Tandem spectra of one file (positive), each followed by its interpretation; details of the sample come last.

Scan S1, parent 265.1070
[247.1327] 999, [219.1382] 796, [159.1173] 634 = C12H15+ (C2H2O5 lost), [201.1278] 571, [205.1224] 526,
[145.1013] 524 = C11H13+ (C3H4O5 lost), [177.0912] 511 = C11H13O2+ (C3H4O3 lost), [191.0706] 505 = C11H11O3+ (C3H6O2 lost), [173.0964] 491 = C12H13O+ (C2H4O4 lost), [119.0858] 467 = C9H11+ (C5H6O5 lost),
[173.1329] 458, [133.1017] 443 = C10H13+ (C4H4O5 lost), [219.1019] 439 = C13H15O3+ (CH2O2 lost), [247.0952] 438
Result: Tentative composition C14H17O5+. Estimated probability 0.84. Eluted at 0.2 min.

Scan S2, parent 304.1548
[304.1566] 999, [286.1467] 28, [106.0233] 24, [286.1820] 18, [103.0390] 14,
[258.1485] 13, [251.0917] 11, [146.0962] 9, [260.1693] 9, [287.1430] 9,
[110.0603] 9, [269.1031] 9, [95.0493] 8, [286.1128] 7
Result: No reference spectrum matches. Formula: undetermined. Precursor loses CH2O2 to 258.1485. By mass alone: 146.0962 C10H12N+, 110.0603 C6H8NO+, 103.0390 C4H7O3+, 95.0493 C6H7O+. Eluted at 0.8 min.

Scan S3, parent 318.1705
[318.1713] 999 = C18H24NO4+ (precursor), [300.1633] 19, [300.1333] 14, [265.1067] 14, [283.0832] 14,
[110.0603] 13 = C6H8NO+, [283.1175] 12, [164.1436] 12 = C11H18N+ (C7H6O4 lost), [237.0761] 11, [223.0967] 11 = C12H15O4+ (C6H9N lost),
[265.0714] 10, [95.0493] 10 = C6H7O+, [272.1653] 10 = C17H22NO2+ (CH2O2 lost), [111.0443] 9 = C6H7O2+
Result: Tentative composition C18H24NO4+. Estimated probability 0.60. Eluted at 0.8 min.

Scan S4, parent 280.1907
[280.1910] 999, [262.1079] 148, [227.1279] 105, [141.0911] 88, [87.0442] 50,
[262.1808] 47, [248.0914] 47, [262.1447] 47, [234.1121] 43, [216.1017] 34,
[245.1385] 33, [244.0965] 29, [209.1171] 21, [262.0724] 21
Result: Tentative composition C16H26NO3+. Eluted at 2.9 min.

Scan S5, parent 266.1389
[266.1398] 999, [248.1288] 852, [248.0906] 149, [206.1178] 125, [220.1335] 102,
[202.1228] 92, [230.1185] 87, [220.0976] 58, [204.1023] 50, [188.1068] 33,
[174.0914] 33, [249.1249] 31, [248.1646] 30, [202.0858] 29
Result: Likely calcium adduct ion: CaC11H25NO2Na+. Estimated probability 0.70. Eluted at 3.0 min.

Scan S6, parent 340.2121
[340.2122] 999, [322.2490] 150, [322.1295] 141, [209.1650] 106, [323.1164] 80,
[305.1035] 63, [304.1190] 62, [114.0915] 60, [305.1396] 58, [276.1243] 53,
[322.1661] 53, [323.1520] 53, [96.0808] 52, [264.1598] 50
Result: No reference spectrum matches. Formula: undetermined. By mass alone: 114.0915 C6H12NO+, 96.0808 C6H10N+. Eluted at 3.5 min.

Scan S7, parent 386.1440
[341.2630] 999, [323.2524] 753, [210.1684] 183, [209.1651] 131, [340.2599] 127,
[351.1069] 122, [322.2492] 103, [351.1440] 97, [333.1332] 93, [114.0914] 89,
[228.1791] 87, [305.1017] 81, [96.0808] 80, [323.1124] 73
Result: Ion C17H24NO9+, likely [M+NH4]+ of C17H20O9; structure open. Some main peaks are unassigned, so the spectrum may be mixed. Eluted at 3.7 min.

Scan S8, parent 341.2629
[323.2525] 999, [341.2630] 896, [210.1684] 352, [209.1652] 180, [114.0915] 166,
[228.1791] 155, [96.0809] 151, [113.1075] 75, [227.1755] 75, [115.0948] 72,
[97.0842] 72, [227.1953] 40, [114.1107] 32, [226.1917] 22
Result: Tentative composition C18H34N3O3+. What was isolated is the M+1 isotope of that ion. Eluted at 3.7 min.

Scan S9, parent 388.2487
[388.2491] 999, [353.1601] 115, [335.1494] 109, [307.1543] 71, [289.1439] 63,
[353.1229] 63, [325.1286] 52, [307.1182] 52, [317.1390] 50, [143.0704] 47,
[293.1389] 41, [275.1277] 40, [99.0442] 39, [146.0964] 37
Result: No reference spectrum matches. Formula: undetermined. By mass alone: 146.0964 C10H12N+, 143.0704 C7H11O3+, 99.0442 C5H7O2+. Eluted at 5.3 min.

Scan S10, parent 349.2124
[281.1500] 999 = C14H21N2O4+ (C5H8 lost), [349.2131] 780 = C19H29N2O4+ (precursor), [147.0918] 295 = C9H11N2+, [331.1569] 60, [285.1489] 44 = C18H21O3+ (CH8N2O lost),
[229.1226] 38, [243.1384] 38, [303.1603] 33, [257.1177] 32, [313.1441] 31,
[271.1334] 29, [107.0855] 28, [157.1014] 28, [119.0856] 27
Result: Tentative composition C19H29N2O4+. Estimated probability 0.58. Eluted at 5.3 min.

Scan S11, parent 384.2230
[117.0546] 999 = C5H9O3+, [101.0598] 652 = C5H9O2+, [161.0810] 124 = C7H13O4+, [349.1626] 90, [331.1520] 62,
[303.1574] 57, [349.1254] 55, [367.1732] 50, [367.1357] 42, [285.1472] 35,
[321.1312] 35, [321.1681] 33, [303.1210] 31, [249.1330] 27
Result: Tentative composition C16H34NO9+. This spectrum alone may not be enough to confirm it. Estimated probability 0.62. Eluted at 5.8 min.

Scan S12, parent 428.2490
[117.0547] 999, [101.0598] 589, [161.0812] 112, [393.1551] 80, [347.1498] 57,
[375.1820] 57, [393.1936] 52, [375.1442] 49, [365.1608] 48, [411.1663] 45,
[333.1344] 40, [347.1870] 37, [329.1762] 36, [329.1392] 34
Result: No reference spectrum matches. Tentative formulas, best first: C18H38NO10+ 0.12. By mass alone: 161.0812 C7H13O4+, 117.0547 C5H9O3+, 101.0598 C5H9O2+. Eluted at 6.0 min.

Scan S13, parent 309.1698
[291.1620] 999, [231.1383] 778 = C15H19O2+ (C2H6O3 lost), [309.1718] 771 = C17H25O5+ (precursor), [107.0856] 624 = C8H11+, [133.1013] 591 = C10H13+ (C7H12O5 lost),
[145.1013] 577 = C11H13+ (C6H12O5 lost), [245.1541] 567 = C16H21O2+ (CH2O2 + H2O lost), [119.0856] 560 = C9H11+ (C8H14O5 lost), [123.0805] 556 = C8H11O+ (C9H14O4 lost), [109.0649] 552 = C7H9O+,
[149.0963] 542 = C10H13O+ (C7H12O4 lost), [161.0963] 533 = C11H13O+ (C6H12O4 lost), [175.1120] 515 = C12H15O+ (C5H10O4 lost), [95.0856] 499 = C7H11+
Result: Composition C17H25O5+; not identified further. Estimated probability 1.00. Eluted at 7.8 min.

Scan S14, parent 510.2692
[192.1384] 999 = C12H18NO+, [119.0493] 285 = C8H7O+, [119.0859] 132 = C9H11+, [95.0856] 124 = C7H11+, [107.0856] 123 = C8H11+,
[109.1012] 122 = C8H13+, [95.0492] 117 = C6H7O+, [133.1014] 114 = C10H13+, [93.0701] 114 = C7H9+, [135.0804] 108 = C9H11O+,
[81.0699] 105 = C6H9+, [109.0649] 102 = C7H9O+, [475.2411] 95, [121.1013] 94 = C9H13+
Result: Tentative composition C26H40NO9+. Estimated probability 0.56. Eluted at 7.9 min.

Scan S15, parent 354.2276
[319.1542] 999, [319.1912] 949 = C19H27O4+ (H2O + NH3 lost), [337.1647] 938, [291.1595] 817 = C17H23O4+ (C2H9NO lost), [259.1334] 575 = C16H19O3+ (C3H13NO2 lost),
[273.1491] 532 = C17H21O3+ (C2H11NO2 lost), [273.1852] 525 = C18H25O2+ (CH7NO3 lost), [301.1804] 519 = C19H25O3+ (2 H2O + NH3 lost), [231.1386] 463, [305.1386] 440,
[337.2020] 427 = C19H29O5+ (NH3 lost), [301.1436] 392, [277.1437] 333 = C16H21O4+ (C3H11NO lost), [245.1536] 328 = C16H21O2+ (C3H11NO3 lost)
Result: Ion C19H32NO5+, likely [M+NH4]+ of C19H28O5; structure open. Estimated probability 0.98. Eluted at 7.9 min.

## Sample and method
Source given for the study: environmental samples
Instrument: Q Exactive
Study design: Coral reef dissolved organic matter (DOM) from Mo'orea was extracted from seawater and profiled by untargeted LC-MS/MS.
Setting: coral reef, Mo'orea
Method: Q Exactive LC-MS/MS, PPL extract
Material: seawater DOM (PPL extract)
Title: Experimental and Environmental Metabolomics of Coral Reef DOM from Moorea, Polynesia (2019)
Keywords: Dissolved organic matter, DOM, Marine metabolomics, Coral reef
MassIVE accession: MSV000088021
